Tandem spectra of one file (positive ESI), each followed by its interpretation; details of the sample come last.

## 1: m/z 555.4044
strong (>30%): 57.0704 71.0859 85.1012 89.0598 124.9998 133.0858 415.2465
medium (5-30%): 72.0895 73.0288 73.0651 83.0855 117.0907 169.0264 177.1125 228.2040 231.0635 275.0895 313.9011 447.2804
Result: [M+H]+ of C28H59O8P; a weak lead is bis[2-(2-decoxyethoxy)ethyl] hydrogen phosphate, CCCCCCCCCCOCCOCCOP(=O)(O)OCCOCCOCCCCCCCCCC or something close to it. Confidence 0.51. Elutes at 479 s.
Peak assignments: 415.2465: C18H40O8P+ loss of C10H20; 275.0895: C8H20O8P+; 231.0635: C6H16O7P+; 169.0264: C4H10O5P+; 124.9998: C2H6O4P+; 117.0907: C6H13O2+; 85.1012: C6H13+; 83.0855: C6H11+; 73.0651: C4H9O+; 73.0288: C3H5O2+; 71.0859: C5H11+; 57.0704: C4H9+
Ranked candidates for C28H59O8P [M+H]+: bis[2-(2-decoxyethoxy)ethyl] hydrogen phosphate, CCCCCCCCCCOCCOCCOP(=O)(O)OCCOCCOCCCCCCCCCC: 0.42; CCCCCCCCCCCCCCCCCCCCOCCOCCOCCOCCOP(=O)(O)O: 0.06; none of these: 0.52

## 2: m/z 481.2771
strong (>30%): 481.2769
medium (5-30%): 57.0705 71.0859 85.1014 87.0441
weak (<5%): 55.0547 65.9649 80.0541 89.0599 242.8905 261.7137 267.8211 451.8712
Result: Ion C24H42NaO8+, likely [M+Na]+ of C24H42O8; structure open. This ion alone may not settle the call. Confidence 0.82. Elutes at 483 s.
Peak assignments: 481.2769: precursor; 89.0599: C4H9O2+; 87.0441: C4H7O2+; 85.1014: C6H13+; 71.0859: C5H11+; 57.0705: C4H9+; 55.0547: C4H7+

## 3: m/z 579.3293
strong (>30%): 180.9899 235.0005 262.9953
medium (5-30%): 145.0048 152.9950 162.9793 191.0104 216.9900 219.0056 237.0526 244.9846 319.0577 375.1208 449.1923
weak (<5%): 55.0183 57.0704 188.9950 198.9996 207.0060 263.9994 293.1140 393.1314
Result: Ion C28H52O10P+, likely [M+H]+ of C28H51O10P; structure open. Confidence 0.86. Elutes at 483 s.
Peak assignments: 449.1923: C20H34O9P+ loss of C8H18O; 393.1314: C16H26O9P+ loss of C12H26O; 262.9953: C8H8O8P+; 244.9846: C8H6O7P+; 237.0526: C8H14O6P+; 235.0005: C7H8O7P+; 219.0056: C7H8O6P+; 216.9900: C7H6O6P+; 207.0060: C6H8O6P+; 191.0104: C6H8O5P+; 180.9899: C4H6O6P+; 162.9793: C4H4O5P+; 152.9950: C3H6O5P+; 145.0048: C5H6O3P+; 57.0704: C4H9+
Ranked candidates for C28H51O10P [M+H]+: CCCCOC(=O)CC(C(=O)OCCCC)P(=O)(OCCCC)C(CC(=O)OCCCC)C(=O)OCCCC (in silico): 0.18; none of these: 0.82

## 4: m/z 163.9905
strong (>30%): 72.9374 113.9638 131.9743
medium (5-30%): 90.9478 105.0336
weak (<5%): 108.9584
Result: Reads as inorganic or metal-containing ion. Confidence 0.80. Elutes at 484 s.

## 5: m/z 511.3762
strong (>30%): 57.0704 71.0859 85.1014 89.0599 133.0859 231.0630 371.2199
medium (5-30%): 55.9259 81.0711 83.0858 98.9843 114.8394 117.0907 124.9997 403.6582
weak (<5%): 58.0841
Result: Low-mass fragments fit 133.0859 C6H13O3+, 89.0599 C4H9O2+, 85.1014 C6H13+, 83.0858 C6H11+, 71.0859 C5H11+, 57.0704 C4H9+. Formula candidates: C26H56O7P+ 0.31. Elutes at 485 s.

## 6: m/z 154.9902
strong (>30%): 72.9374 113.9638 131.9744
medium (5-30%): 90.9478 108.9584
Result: Reads as inorganic or metal-containing ion. Confidence 0.80. Elutes at 488 s.

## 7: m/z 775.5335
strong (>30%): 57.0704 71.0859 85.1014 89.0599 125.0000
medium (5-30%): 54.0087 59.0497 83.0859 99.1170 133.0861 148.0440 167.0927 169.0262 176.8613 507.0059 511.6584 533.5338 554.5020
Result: Low-mass fragments fit 133.0861 C6H13O3+, 99.1170 C7H15+, 89.0599 C4H9O2+, 85.1014 C6H13+, 83.0859 C6H11+, 71.0859 C5H11+, 59.0497 C3H7O+, 57.0704 C4H9+. Elutes at 488 s.

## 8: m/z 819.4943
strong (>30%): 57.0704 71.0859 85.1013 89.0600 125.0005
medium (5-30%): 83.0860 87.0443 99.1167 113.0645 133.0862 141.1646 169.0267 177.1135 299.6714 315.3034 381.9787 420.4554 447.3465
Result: Low-mass fragments fit 141.1646 C10H21+, 133.0862 C6H13O3+, 99.1167 C7H15+, 89.0600 C4H9O2+, 87.0443 C4H7O2+, 85.1013 C6H13+, 83.0860 C6H11+, 71.0859 C5H11+, 57.0704 C4H9+. Elutes at 490 s.

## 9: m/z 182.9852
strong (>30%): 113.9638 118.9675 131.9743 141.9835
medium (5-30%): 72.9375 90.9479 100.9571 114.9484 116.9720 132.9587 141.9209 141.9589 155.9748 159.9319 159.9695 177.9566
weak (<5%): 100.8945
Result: Reads as inorganic or metal-containing ion. Confidence 0.80. Elutes at 490 s.

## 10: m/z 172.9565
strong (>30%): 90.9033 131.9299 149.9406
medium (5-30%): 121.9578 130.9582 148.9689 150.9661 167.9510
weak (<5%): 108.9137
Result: Reads as inorganic or metal-containing ion. Confidence 0.80. Elutes at 493 s.

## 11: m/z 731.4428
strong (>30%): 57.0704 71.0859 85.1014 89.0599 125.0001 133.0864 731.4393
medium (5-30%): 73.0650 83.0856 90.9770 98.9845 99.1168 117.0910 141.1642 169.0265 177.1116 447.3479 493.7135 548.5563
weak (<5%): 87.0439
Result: Low-mass fragments fit 141.1642 C10H21+, 133.0864 C6H13O3+, 117.0910 C6H13O2+, 99.1168 C7H15+, 89.0599 C4H9O2+, 85.1014 C6H13+, 83.0856 C6H11+, 73.0650 C4H9O+, 71.0859 C5H11+, 57.0704 C4H9+. Elutes at 495 s.

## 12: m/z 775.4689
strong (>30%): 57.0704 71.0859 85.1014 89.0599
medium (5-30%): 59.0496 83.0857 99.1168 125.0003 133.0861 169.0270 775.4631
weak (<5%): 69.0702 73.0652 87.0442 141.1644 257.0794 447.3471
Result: Low-mass fragments fit 133.0861 C6H13O3+, 99.1168 C7H15+, 89.0599 C4H9O2+, 85.1014 C6H13+, 83.0857 C6H11+, 71.0859 C5H11+, 59.0496 C3H7O+, 57.0704 C4H9+. Elutes at 495 s.

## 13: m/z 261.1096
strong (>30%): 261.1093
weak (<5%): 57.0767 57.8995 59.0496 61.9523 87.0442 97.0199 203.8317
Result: Tentative composition C13H18NaO4+. A better scan would help confirm this. Elutes at 496 s.

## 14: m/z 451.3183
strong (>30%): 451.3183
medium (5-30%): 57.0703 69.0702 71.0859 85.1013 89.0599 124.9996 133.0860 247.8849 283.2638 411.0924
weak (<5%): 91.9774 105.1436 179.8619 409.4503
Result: Low-mass fragments fit 133.0860 C6H13O3+, 89.0599 C4H9O2+, 85.1013 C6H13+, 71.0859 C5H11+, 69.0702 C5H9+, 57.0703 C4H9+. Elutes at 497 s.

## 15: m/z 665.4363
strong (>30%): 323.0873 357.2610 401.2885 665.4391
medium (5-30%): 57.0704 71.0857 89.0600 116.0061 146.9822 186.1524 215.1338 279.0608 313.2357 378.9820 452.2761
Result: Low-mass fragments fit 89.0600 C4H9O2+, 71.0857 C5H11+, 57.0704 C4H9+. Elutes at 498 s.

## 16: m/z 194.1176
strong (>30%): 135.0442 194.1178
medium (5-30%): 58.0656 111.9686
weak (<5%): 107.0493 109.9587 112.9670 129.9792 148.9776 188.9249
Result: [M]+ of C11H16NO2; best candidate, uncertain: (4-carboxyphenyl)methyl-trimethylazanium, C[N+](C)(C)Cc1ccc(C(=O)O)cc1. Confidence 0.57. Elutes at 499 s.
Peak assignments: 194.1178: precursor; 135.0442: C8H7O2+ loss of C3H9N; 107.0493: C7H7O+ loss of C4H9NO; 58.0656: C3H8N+ loss of C8H8O2
Ranked candidates for C11H16NO2 [M]+: (4-carboxyphenyl)methyl-trimethylazanium, C[N+](C)(C)Cc1ccc(C(=O)O)cc1: 0.57; (3-carboxyphenyl)methyl-trimethylazanium, C[N+](C)(C)Cc1cccc(C(=O)O)c1: 0.06; none of these: 0.37

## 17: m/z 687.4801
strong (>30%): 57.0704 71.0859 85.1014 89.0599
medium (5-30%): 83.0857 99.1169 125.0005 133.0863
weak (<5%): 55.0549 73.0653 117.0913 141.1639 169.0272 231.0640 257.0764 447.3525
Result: Low-mass fragments fit 133.0863 C6H13O3+, 99.1169 C7H15+, 89.0599 C4H9O2+, 85.1014 C6H13+, 83.0857 C6H11+, 71.0859 C5H11+, 57.0704 C4H9+. Formula candidates: C39H68NaO8+ 0.34. Elutes at 499 s.

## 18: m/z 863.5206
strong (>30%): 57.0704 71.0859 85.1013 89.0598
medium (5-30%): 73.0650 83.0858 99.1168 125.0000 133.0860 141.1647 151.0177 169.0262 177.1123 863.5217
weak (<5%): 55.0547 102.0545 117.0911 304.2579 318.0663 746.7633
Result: Low-mass fragments fit 133.0860 C6H13O3+, 99.1168 C7H15+, 89.0598 C4H9O2+, 85.1013 C6H13+, 83.0858 C6H11+, 73.0650 C4H9O+, 71.0859 C5H11+, 57.0704 C4H9+. Elutes at 500 s.

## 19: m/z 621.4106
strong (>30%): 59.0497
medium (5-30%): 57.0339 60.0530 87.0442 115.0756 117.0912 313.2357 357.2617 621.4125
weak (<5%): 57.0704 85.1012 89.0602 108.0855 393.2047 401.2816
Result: Ion C30H63NaO9P+, likely [M+Na]+ of C30H63O9P; structure open. This ion alone may not settle the call. Confidence 0.73. Elutes at 500 s.
Peak assignments: 621.4125: precursor; 357.2617: C18H38NaO5+; 313.2357: C16H34NaO4+; 117.0912: C6H13O2+; 115.0756: C6H11O2+; 89.0602: C4H9O2+; 87.0442: C4H7O2+; 59.0497: C3H7O+; 57.0704: C4H9+; 57.0339: C3H5O+

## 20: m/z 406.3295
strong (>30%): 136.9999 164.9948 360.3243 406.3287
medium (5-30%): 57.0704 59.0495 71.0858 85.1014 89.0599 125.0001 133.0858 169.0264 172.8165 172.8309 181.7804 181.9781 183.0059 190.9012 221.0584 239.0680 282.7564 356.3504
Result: Tentative composition C23H45NNaO3+. This ion alone may not settle the call. Confidence 0.56. Elutes at 503 s.
Peak assignments: 406.3287: precursor; 360.3243: C22H43NNaO+ loss of CH2O2; 85.1014: C6H13+; 71.0858: C5H11+; 59.0495: C3H7O+; 57.0704: C4H9+

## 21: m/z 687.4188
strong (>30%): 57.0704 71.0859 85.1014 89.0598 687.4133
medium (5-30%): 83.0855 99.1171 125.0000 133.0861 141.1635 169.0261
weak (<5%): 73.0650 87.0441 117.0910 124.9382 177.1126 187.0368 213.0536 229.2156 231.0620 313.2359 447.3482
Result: Low-mass fragments fit 141.1635 C10H21+, 133.0861 C6H13O3+, 99.1171 C7H15+, 89.0598 C4H9O2+, 85.1014 C6H13+, 83.0855 C6H11+, 71.0859 C5H11+, 57.0704 C4H9+. Elutes at 503 s.

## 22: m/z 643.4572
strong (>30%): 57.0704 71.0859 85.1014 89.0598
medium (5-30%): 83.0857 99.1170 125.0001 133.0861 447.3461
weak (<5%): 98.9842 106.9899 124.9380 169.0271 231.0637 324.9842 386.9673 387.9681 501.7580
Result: Tentative composition C32H68O10P+. Confidence 0.61. Elutes at 504 s.
Peak assignments: 169.0271: C4H10O5P+; 133.0861: C6H13O3+; 125.0001: C2H6O4P+; 99.1170: C7H15+; 89.0598: C4H9O2+; 85.1014: C6H13+; 83.0857: C6H11+; 71.0859: C5H11+; 57.0704: C4H9+
Ranked candidates for C32H67O10P [M+H]+: bis[2-[2-(2-decoxyethoxy)ethoxy]ethyl] hydrogen phosphate, CCCCCCCCCCOCCOCCOCCOP(=O)(O)OCCOCCOCCOCCCCCCCCCC: 0.26; none of these: 0.74

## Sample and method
MS platform: Q Exactive
Method: C18 RP-UHPLC Q Exactive positive
Run type: blank
Project: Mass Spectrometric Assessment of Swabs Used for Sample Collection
